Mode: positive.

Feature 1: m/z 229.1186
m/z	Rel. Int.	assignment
84.0446	0.02
86.0967	0.07	C5H12N+
109.0999	0.01
116.0694	0.19
118.0869	0.27	C5H12NO2+
119.9732	0.02
131.0842	0.02
131.1060	0.02
137.0583	0.02
149.0576	0.04
155.1171	0.03	C8H15N2O+
169.0855	0.02	C9H13O3+
183.1145	0.51	C9H15N2O2+
184.1151	0.07
195.1524	0.02
209.1767	0.02
210.1936	0.03
211.1038	0.10
211.2121	0.01
212.1094	0.02
222.0795	0.02
229.1193	1.00	C10H17N2O4+ (precursor)
Ion C10H17N2O4+, likely [M+H]+ of C10H16N2O4; structure open. Likely class: Carboxylic acids and derivatives. This scan alone may not settle the call. (p = 0.82). Observed at 91 s.
Ranked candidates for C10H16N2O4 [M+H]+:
  Pyroglutamylvaline, CC(C)C(NC(=O)C1CCC(=O)N1)C(=O)O: 0.24
  none of these: 0.76

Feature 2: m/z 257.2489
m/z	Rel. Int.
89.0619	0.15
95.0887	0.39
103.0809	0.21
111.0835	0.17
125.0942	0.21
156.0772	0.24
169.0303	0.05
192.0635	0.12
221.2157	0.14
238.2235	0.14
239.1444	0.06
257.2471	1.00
Best ion formula, uncertain: C16H33O2+. This scan alone may not settle the call. Some main peaks are unassigned, so the spectrum may be mixed. Observed at 88 s.

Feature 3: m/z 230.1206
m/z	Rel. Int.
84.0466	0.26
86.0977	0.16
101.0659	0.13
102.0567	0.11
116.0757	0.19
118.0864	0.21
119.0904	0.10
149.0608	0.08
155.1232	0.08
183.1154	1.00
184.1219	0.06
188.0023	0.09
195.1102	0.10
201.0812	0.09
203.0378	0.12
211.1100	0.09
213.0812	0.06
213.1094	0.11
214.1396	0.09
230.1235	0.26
Best ion formula, uncertain: C10H17N2O4+. The selected precursor is its M+1 isotope peak. Observed at 86 s.

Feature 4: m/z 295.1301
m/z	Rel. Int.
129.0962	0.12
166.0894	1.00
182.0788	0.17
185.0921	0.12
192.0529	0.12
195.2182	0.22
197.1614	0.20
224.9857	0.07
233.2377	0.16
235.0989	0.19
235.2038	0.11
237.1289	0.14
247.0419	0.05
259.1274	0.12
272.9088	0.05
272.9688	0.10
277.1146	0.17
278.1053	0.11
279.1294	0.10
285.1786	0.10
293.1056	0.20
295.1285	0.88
The ion is C14H19N2O5+. This scan alone may not settle the call. Some main peaks are unassigned, so the spectrum may be mixed. Observed at 88 s.

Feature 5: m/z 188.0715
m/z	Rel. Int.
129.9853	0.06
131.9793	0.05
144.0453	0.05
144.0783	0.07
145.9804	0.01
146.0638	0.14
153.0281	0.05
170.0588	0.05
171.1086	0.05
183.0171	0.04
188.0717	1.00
Best ion formula, uncertain: C11H10NO2+. Observed at 86 s.

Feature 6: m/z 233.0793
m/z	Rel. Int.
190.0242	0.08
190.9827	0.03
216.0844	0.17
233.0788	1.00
Best ion formula, uncertain: C11H14NaO4+. This scan alone may not settle the call. Observed at 88 s.

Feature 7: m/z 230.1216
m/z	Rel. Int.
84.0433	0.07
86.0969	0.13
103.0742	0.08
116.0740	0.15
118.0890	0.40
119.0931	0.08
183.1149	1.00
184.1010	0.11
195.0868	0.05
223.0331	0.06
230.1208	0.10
Ion C10H17N2O4+, likely [M+H]+ of C10H16N2O4; structure open. Likely class: Carboxylic acids and derivatives. The selected precursor is its M+1 isotope peak. (p = 0.82). Observed at 94 s.

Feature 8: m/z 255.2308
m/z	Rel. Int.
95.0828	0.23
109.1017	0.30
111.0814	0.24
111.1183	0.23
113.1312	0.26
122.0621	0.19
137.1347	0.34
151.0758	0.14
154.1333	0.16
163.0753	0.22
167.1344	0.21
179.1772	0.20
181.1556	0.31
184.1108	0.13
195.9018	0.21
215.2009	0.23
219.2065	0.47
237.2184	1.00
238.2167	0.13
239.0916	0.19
Ion C16H31O2+, likely [M+H]+ of C16H30O2; structure open. Observed at 87 s.

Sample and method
Sample origin: Homo sapiens
Instrument: maXis
Preparation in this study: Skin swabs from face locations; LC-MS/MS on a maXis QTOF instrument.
Treatment: Colgate facial cleanser
Time: day 1, 0 hours after first use
Material: facial skin swab
Data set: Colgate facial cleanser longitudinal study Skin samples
Tags: Facial cleanser, skin, temporal
